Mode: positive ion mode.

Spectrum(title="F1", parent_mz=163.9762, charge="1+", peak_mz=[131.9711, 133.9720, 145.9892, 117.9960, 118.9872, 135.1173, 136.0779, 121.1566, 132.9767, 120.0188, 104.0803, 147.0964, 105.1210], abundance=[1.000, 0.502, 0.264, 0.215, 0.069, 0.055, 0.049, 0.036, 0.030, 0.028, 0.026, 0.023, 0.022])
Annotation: Likely inorganic or metal-containing ion. This scan alone may not settle the call. Confidence 0.78. It comes off at 412 s.

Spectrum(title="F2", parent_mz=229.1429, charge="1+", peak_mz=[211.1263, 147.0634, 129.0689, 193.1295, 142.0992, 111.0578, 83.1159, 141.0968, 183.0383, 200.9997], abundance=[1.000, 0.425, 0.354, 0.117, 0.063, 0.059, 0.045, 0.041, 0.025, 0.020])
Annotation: Best ion formula, uncertain: C12H21O4+. This scan alone may not settle the call. Much of the strong signal is not assigned to this ion. It comes off at 335 s.

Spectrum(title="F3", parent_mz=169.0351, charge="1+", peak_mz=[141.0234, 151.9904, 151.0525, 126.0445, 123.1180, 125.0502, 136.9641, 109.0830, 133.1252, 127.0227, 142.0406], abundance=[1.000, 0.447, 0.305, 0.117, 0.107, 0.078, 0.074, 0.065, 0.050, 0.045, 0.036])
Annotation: Best ion formula, uncertain: C5H5N4O3+. This scan alone may not settle the call. Much of the strong signal is not assigned to this ion. It comes off at 215 s.

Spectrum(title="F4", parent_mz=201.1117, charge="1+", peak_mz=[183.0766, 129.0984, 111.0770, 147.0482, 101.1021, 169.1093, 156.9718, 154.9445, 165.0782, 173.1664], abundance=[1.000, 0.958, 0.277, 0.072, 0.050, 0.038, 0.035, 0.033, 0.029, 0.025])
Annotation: Best ion formula, uncertain: C10H17O4+. This scan alone may not settle the call. Much of the strong signal is not assigned to this ion. It comes off at 290 s.

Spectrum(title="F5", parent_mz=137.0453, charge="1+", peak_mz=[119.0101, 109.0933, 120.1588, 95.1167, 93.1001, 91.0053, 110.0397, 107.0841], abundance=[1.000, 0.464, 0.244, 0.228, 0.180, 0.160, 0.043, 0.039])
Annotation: Best ion formula, uncertain: C5H5N4O+. This scan alone may not settle the call. It comes off at 236 s.

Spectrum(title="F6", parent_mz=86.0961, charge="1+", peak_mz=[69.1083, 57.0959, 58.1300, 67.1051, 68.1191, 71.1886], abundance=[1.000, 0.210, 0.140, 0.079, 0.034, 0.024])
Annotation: Best ion formula, uncertain: C5H12N+. This scan alone may not settle the call. Much of the strong signal is not assigned to this ion. It comes off at 293 s.

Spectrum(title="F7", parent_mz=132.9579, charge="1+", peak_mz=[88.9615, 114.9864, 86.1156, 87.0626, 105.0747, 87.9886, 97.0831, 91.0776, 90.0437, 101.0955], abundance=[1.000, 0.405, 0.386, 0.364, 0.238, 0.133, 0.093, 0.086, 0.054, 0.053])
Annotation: Likely inorganic or metal-containing ion. This scan alone may not settle the call. Confidence 0.68. It comes off at 357 s.

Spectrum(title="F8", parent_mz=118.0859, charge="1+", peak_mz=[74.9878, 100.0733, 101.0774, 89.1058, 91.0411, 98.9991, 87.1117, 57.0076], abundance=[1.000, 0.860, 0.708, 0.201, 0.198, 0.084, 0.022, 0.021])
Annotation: Best ion formula, uncertain: C5H12NO2+. Much of the strong signal is not assigned to this ion. It comes off at 338 s.

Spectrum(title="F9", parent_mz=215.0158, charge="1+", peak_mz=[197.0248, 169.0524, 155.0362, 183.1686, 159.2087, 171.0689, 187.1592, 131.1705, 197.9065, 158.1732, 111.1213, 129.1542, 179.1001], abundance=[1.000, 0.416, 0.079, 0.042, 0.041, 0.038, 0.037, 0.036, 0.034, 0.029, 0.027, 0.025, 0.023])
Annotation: Best ion formula, uncertain: C6H8NaO7+. This scan alone may not settle the call. Much of the strong signal is not assigned to this ion. It comes off at 216 s.

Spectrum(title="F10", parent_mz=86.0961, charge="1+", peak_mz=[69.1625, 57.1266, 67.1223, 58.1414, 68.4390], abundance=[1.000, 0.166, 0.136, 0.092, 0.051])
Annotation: The ion is C5H12N+. This scan alone may not settle the call. Much of the strong signal is not assigned to this ion. It comes off at 284 s.

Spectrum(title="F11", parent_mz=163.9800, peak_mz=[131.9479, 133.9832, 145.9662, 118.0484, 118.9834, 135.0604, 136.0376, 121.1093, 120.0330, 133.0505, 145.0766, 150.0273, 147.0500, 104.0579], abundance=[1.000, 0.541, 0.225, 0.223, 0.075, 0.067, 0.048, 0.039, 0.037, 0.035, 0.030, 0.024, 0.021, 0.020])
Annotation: Likely inorganic or metal-containing ion. This scan alone may not settle the call. Confidence 0.78. It comes off at 431 s.

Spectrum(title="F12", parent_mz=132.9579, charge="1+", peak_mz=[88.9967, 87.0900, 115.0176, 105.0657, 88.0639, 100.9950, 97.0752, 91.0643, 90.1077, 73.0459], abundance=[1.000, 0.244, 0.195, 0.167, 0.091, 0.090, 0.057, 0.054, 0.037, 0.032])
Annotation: Likely inorganic or metal-containing ion. This scan alone may not settle the call. Confidence 0.69. It comes off at 422 s.

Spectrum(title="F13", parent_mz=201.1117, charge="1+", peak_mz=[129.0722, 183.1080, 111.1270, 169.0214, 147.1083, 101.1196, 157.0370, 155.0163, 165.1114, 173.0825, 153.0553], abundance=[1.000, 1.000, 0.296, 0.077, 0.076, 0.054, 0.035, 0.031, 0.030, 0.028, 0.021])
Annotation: Best ion formula, uncertain: C10H17O4+. This scan alone may not settle the call. Much of the strong signal is not assigned to this ion. It comes off at 412 s.

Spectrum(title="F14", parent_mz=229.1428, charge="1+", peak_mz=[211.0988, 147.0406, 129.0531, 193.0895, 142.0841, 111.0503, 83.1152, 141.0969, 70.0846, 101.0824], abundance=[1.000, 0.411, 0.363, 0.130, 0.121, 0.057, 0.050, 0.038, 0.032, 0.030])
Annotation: Best ion formula, uncertain: C12H21O4+. This scan alone may not settle the call. Much of the strong signal is not assigned to this ion. It comes off at 253 s.

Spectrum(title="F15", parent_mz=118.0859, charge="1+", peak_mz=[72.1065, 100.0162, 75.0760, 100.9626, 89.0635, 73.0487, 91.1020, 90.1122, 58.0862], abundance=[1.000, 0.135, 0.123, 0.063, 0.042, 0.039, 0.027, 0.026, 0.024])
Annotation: The ion is C5H12NO2+. Much of the strong signal is not assigned to this ion. It comes off at 376 s.

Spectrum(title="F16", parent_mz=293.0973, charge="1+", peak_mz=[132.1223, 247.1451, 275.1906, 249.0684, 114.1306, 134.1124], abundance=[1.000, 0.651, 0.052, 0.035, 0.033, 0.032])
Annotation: Best ion formula, uncertain: C10H17N2O8+. This ion alone may not settle the call. Much of the strong signal is not assigned to this ion. It comes off at 242 s.

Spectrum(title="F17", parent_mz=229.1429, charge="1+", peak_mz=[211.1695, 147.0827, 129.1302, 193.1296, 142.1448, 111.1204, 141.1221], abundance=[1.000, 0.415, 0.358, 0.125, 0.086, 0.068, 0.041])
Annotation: Best ion formula, uncertain: C12H21O4+. This scan alone may not settle the call. Much of the strong signal is not assigned to this ion. It comes off at 275 s.

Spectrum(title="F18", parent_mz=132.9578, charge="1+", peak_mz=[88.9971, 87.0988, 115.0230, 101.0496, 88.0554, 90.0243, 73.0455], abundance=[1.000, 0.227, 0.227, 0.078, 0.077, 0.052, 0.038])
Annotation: Likely inorganic or metal-containing ion. This scan alone may not settle the call. Confidence 0.62. It comes off at 386 s.

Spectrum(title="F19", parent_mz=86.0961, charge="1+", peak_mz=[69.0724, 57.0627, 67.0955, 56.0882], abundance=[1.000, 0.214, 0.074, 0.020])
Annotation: Best ion formula, uncertain: C5H12N+. It comes off at 288 s.

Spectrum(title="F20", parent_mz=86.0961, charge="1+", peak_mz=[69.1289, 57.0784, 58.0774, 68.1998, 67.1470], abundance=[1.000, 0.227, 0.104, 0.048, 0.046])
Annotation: Best ion formula, uncertain: C5H12N+. This scan alone may not settle the call. Much of the strong signal is not assigned to this ion. It comes off at 289 s.

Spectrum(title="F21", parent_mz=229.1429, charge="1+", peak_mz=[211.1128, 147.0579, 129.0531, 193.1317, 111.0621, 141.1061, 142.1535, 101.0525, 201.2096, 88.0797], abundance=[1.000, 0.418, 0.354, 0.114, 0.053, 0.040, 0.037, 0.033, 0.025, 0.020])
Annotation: The ion is C12H21O4+. This scan alone may not settle the call. Much of the strong signal is not assigned to this ion. It comes off at 388 s.

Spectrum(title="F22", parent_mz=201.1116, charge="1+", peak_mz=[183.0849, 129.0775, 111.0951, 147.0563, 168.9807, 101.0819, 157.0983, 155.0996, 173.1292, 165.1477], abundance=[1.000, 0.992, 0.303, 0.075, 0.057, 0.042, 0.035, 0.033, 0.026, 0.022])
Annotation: Best ion formula, uncertain: C10H17O4+. This scan alone may not settle the call. Much of the strong signal is not assigned to this ion. It comes off at 335 s.

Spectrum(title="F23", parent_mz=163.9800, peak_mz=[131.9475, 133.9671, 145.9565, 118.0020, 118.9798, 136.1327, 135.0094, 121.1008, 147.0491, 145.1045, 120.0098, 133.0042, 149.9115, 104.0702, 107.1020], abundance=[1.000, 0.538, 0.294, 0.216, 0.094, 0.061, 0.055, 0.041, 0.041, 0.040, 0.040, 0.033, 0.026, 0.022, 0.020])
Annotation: Likely inorganic or metal-containing ion. This scan alone may not settle the call. Confidence 0.78. It comes off at 390 s.

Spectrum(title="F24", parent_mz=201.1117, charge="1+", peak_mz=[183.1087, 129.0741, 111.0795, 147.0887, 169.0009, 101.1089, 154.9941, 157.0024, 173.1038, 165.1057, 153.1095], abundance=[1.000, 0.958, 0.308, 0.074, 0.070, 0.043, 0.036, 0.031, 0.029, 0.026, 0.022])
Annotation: Best ion formula, uncertain: C10H17O4+. This scan alone may not settle the call. Much of the strong signal is not assigned to this ion. It comes off at 388 s.

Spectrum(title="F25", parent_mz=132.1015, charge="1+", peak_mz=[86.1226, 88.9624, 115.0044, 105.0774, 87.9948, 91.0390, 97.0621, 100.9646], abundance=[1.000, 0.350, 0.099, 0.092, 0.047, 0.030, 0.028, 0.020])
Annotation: Best ion formula, uncertain: C6H14NO2+. This scan alone may not settle the call. Much of the strong signal is not assigned to this ion. It comes off at 287 s.

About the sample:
MS platform: LTQ Orbitrap Velos (Thermo Scientific)
Sample metadata: run type: pooled QC
Data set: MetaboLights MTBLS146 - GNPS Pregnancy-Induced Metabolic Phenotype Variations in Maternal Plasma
